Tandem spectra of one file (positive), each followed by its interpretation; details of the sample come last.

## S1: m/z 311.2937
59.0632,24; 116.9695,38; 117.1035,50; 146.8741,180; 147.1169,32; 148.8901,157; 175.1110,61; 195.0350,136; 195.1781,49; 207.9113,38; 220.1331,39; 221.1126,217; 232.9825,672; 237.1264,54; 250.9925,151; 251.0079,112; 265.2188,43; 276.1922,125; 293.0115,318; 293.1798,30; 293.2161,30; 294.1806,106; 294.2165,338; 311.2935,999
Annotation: Best ion formula, uncertain: C20H39O2+. Much of the strong signal is not assigned to this ion. RT 4.2 min.

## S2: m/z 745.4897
163.1125,44 <C11H15O+>; 203.1426,34; 219.1740,999 <C15H23O+>; 728.4596,123 <C44H62N3O6+ loss of NH3>; 745.4881,824 <C44H65N4O6+ precursor>
Annotation: [M+NH4]+ of C44H61N3O6; best candidate, uncertain: CC(C)(C)c1cc(Cn2c(=O)n(Cc3cc(C(C)(C)C)c(O)c(C(C)(C)C)c3)c(=O)n(Cc3cc(C(C)(C)C)c(O)c(C(C)(C)C)c3)c2=O)ccc1O. Class: Benzene and substituted derivatives. RT 4.3 min.
Candidates for C44H61N3O6 [M+NH4]+, with the chance of each: 0.67 CC(C)(C)c1cc(Cn2c(=O)n(Cc3cc(C(C)(C)C)c(O)c(C(C)(C)C)c3)c(=O)n(Cc3cc(C(C)(C)C)c(O)c(C(C)(C)C)c3)c2=O)ccc1O; 0.33 not listed

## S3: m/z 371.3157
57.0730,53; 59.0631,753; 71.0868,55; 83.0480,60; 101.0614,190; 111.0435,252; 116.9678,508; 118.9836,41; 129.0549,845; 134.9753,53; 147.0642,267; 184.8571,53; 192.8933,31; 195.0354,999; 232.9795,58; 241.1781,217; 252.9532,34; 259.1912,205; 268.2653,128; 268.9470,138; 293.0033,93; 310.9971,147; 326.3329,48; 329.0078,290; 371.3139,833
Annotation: Composition C22H43O4+; not identified further. A better scan would help confirm this. RT 4.3 min.

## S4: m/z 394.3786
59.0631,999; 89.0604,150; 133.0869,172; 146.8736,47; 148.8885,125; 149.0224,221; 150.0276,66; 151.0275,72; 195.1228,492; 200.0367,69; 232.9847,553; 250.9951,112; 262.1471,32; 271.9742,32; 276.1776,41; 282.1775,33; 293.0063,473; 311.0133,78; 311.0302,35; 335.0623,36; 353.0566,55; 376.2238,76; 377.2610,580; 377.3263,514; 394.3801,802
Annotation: Low-mass fragments fit 133.0869 C6H13O3+, 89.0604 C4H9O2+. Commonly read as 133.0869 (polyethylene glycol unit), 89.0604 (polyethylene glycol unit), though other structures fit. RT 4.4 min.

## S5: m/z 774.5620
184.0729,301 <C5H15NO4P+>; 756.5515,995 <C42H79NO8P+ loss of H2O>; 774.5606,999 <C42H81NO9P+ precursor>
Annotation: Likely the lipid PC 34:2;O (C42H80NO9P, [M+H]+). RT 4.5 min.

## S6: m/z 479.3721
59.0622,18; 151.0744,35; 153.0535,54; 155.0713,29 <C8H11O3+>; 165.0922,17; 177.0545,19; 191.1076,21 <C12H15O2+>; 195.0365,18; 207.0340,15; 208.0354,18; 223.0665,25; 224.0682,19; 268.0019,24; 281.0514,53; 282.0502,72; 298.0803,38; 314.9828,44; 355.0712,30; 356.0715,105; 371.0992,33; 372.1019,134; 375.3272,31 <C25H43O2+>; 415.3521,31; 417.3704,53 <C28H49O2+ loss of CH2O3>; 419.3520,502 <C27H47O3+ loss of C2H4O2>; 429.3667,82; 443.3528,60 <C29H47O3+ loss of 2 H2O>; 444.3532,19; 446.3941,29; 461.3622,163 <C29H49O4+ loss of H2O>; 462.3651,27; 479.3717,999 <C29H51O5+ precursor>
Annotation: C29H51O5+; most likely C29H50O5 as [M+H]+. No structure assigned. RT 4.5 min.

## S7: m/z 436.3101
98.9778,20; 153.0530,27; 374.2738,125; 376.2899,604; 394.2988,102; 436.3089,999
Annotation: Neutral losses: C2H2O to 394.2988, C2H4O2 to 376.2899. RT 4.6 min.

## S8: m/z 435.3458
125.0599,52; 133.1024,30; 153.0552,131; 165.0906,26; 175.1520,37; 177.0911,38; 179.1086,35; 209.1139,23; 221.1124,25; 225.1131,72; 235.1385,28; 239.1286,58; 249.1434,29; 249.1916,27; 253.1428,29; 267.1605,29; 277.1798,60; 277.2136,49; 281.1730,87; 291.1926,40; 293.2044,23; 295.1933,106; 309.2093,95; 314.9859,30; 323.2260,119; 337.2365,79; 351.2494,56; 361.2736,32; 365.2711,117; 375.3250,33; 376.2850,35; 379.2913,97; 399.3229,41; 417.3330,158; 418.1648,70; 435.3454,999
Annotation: Composition C27H47O4+; not identified further. A better scan would help confirm this. RT 4.6 min.

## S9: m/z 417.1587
57.0727,23; 83.0510,8; 147.0208,22 <C5H8O3P+>; 147.1175,82 <C11H15+>; 159.0811,17 <C11H11O+>; 161.1337,7 <C12H17+>; 165.0318,10; 193.0420,10; 205.0417,11; 210.9925,7 <C5H9O5P2+ (piece *P1OCC2(CO1)COP(O)OC2)>; 213.1646,14 <C16H21+>; 215.1433,55 <C15H19O+>; 223.0528,73 <C11H12O3P+>; 229.0030,72 <C5H11O6P2+ (piece *OP1OCC2(COP(O)OC2)CO1)>; 241.0626,9; 243.1749,14 <C17H23O+>; 271.2051,75; 279.1149,100 <C15H20O3P+>; 287.0254,5; 297.1257,6; 305.0349,59 <C11H15O6P2+>; 335.1779,138 <C19H28O3P+ loss of H3O3P>; 361.0971,142 <C15H23O6P2+ loss of C4H8>; 417.1598,999 <C19H31O6P2+ precursor>
Annotation: Likely CC(C)(C)c1ccc(OP2OCC3(COP(O)OC3)CO2)c(C(C)(C)C)c1 (C19H30O6P2, [M+H]+). Class: Benzene and substituted derivatives. RT 4.7 min.
Candidates for C19H30O6P2 [M+H]+, with the chance of each: 0.79 CC(C)(C)c1ccc(OP2OCC3(COP(O)OC3)CO2)c(C(C)(C)C)c1; 0.21 not listed

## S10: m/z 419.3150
57.0726,110; 71.0870,263; 85.1022,171 <C6H13+>; 127.1482,220 <C9H19+>; 147.1185,21; 149.0230,684 <C8H5O3+>; 167.0342,37 <C8H7O4+>; 275.1638,280 <C17H23O3+>; 293.1755,103 <C17H25O4+>; 419.3160,999 <C26H43O4+ precursor>
Annotation: [M+H]+ of C26H42O4; a weak lead is Diisononyl phthalate, CC(C)CCCCCCOC(=O)c1ccccc1C(=O)OCCCCCCC(C)C or something close to it. Class: Benzene and substituted derivatives. RT 4.8 min.
Candidates for C26H42O4 [M+H]+, with the chance of each: 0.60 Diisononyl phthalate, CC(C)CCCCCCOC(=O)c1ccccc1C(=O)OCCCCCCC(C)C; 0.08 Bis(3,5,5-trimethylhexyl) phthalate, CC(CCOC(=O)c1ccccc1C(=O)OCCC(C)CC(C)(C)C)CC(C)(C)C; 0.32 not listed

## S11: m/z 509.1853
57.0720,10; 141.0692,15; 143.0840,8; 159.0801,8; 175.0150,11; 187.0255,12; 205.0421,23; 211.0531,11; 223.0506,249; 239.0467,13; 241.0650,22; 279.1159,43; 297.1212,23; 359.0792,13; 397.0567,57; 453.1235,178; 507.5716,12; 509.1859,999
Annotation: Reads as metal adduct ion. RT 4.8 min.

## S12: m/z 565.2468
215.1434,32 <C15H19O+>; 223.0512,171; 241.0623,27; 271.2067,57 <C19H27O+>; 279.1153,103; 297.1294,23; 335.1780,69; 397.0595,45 <C17H19O7P2+>; 453.1232,184 <C21H27O7P2+>; 509.1865,678 <C25H35O7P2+ loss of C4H8>; 565.2479,999 <C29H43O7P2+ precursor>
Annotation: Best ion formula, uncertain: C29H43O7P2+. RT 4.8 min.

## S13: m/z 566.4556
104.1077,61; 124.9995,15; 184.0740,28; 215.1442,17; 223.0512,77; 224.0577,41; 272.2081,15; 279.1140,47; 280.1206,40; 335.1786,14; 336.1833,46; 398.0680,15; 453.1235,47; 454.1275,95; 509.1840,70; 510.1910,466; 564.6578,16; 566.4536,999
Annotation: Best ion formula, uncertain: C30H65NO6P+. RT 4.8 min.

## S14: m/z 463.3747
69.0700,54 <C5H9+>; 81.0773,31; 95.0874,34; 109.1007,29 <C8H13+>; 123.1158,41; 125.0591,107 <C7H9O2+>; 127.0377,68; 137.0609,75 <C8H9O2+>; 149.0591,43 <C9H9O2+>; 152.0768,34; 165.0879,158; 166.0987,60 <C10H14O2+•>; 167.0722,123; 177.0892,57; 179.0694,68 <C10H11O3+>; 189.1261,38; 195.0350,39; 207.1418,40; 208.0294,30; 213.1259,41; 319.3491,37; 337.3651,51; 342.0180,39; 361.2713,27; 385.3423,27; 385.3561,41; 399.3676,140; 403.3539,234; 403.3695,37; 417.3681,43; 427.3637,115; 428.3625,573 <C29H48O2+•>; 430.0822,29; 445.3694,535 <C29H49O3+ loss of H2O>; 446.1191,211; 463.3771,999 <C29H51O4+ precursor>
Annotation: Best ion formula, uncertain: C29H51O4+. A better scan would help confirm this. RT 4.9 min.
Candidates for C29H50O4 [M+H]+, with the chance of each: 0.13 CC(=O)C12OC(C)(CCCC(C)CCCC(C)CCCC(C)C)CCC1(O)C(=O)C(C)=C2C; 0.11 Alpha-Tocospiro A, CC(=O)C1(O)C(C)=C(C)C(=O)C12CCC(C)(CCCC(C)CCCC(C)CCCC(C)C)O2; 0.03 CC1=C2CCC(C)(CCCC(C)CCCC(C)CCCC(C)C)OC23OC3(C)C(C)(O)C1=O; 0.73 not listed

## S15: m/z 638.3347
223.0522,66 <C11H12O3P+>; 271.2062,62 <C19H27O+>; 279.1147,81 <C15H20O3P+>; 335.1778,105; 453.1231,130 <C21H27O7P2+>; 509.1849,380 <C25H35O7P2+>; 565.2480,348 <C29H43O7P2+ loss of C4H11N>; 621.3087,999 <C33H51O7P2+ loss of NH3>; 638.3358,150 <C33H54NO7P2+ precursor>
Annotation: Best ion formula, uncertain: C33H54NO7P2+. RT 4.9 min.
Candidates for C33H50O7P2 [M+NH4]+, with the chance of each: 0.39 CC(C)(C)c1ccc(OP2OCC3(CO2)COP(=O)(Oc2ccc(C(C)(C)C)cc2C(C)(C)C)OC3)c(C(C)(C)C)c1; 0.61 not listed

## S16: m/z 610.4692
165.0910,270 <C10H13O2+>; 431.3876,999 <C29H51O2+>; 593.4454,92 <C35H61O7+ loss of NH3>; 610.4653,367 <C35H64NO7+ precursor>
Annotation: [M+NH4]+ of C35H60O7; a weak lead is Cc1c(C)c2c(c(C)c1OC1OC(CO)C(O)C(O)C1O)CCC(C)(CCCC(C)CCCC(C)CCCC(C)C)O2 or something close to it. Class: Prenol lipids. RT 5.1 min.
Candidates for C35H60O7 [M+NH4]+, with the chance of each: 0.68 Cc1c(C)c2c(c(C)c1OC1OC(CO)C(O)C(O)C1O)CCC(C)(CCCC(C)CCCC(C)CCCC(C)C)O2; 0.05 Cc1c(C)c2c(c(C)c1OC1OC(C(O)CO)C(O)C1O)CCC(C)(CCCC(C)CCCC(C)CCCC(C)C)O2; 0.27 not listed

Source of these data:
Organism: Homo sapiens
Sample: method: positive mode QTOF; material: fasted plasma; clinical group: bipolar disorder (type I)
Title: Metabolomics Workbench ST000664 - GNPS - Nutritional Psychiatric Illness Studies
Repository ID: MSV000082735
